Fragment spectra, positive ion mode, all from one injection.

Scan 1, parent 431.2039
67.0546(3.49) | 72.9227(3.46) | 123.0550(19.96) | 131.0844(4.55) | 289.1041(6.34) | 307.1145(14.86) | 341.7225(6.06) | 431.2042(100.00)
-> Tentative composition C22H32NaO7+. Another ion of the same compound would help confirm this. Retention time: 3.7 min.

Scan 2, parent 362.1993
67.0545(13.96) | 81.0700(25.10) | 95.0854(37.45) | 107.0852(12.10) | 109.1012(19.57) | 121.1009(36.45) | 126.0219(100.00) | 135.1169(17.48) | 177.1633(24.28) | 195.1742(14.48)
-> Candidate ion formulas, none certain: C17H32NO5S+ (score 0.85, explains 94%). If right, neutral C17H31NO5S, [M+H]+. Under C17H32NO5S+: assigned ions: 195.1742 C13H23O+, 177.1633 C13H21+, 135.1169 C10H15+, 126.0219 C2H8NO3S+, 121.1009 C9H13+, 109.1012 C8H13+, 107.0852 C8H11+, 95.0854 C7H11+, 81.0700 C6H9+, 67.0545 C5H7+. Retention time: 3.8 min.

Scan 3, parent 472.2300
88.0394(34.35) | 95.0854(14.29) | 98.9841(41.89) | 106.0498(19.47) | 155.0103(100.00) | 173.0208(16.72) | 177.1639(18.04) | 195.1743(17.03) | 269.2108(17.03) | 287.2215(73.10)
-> Low-mass fragments fit 106.0498 C3H8NO3+, 95.0854 C7H11+, 88.0394 C3H6NO2+. Candidate ion formulas, none certain: C24H35NNaO7+ (score 0.25, explains 100%). Retention time: 3.9 min.

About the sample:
Source given for the study: environmental samples
Acquired on: Q Exactive
Method: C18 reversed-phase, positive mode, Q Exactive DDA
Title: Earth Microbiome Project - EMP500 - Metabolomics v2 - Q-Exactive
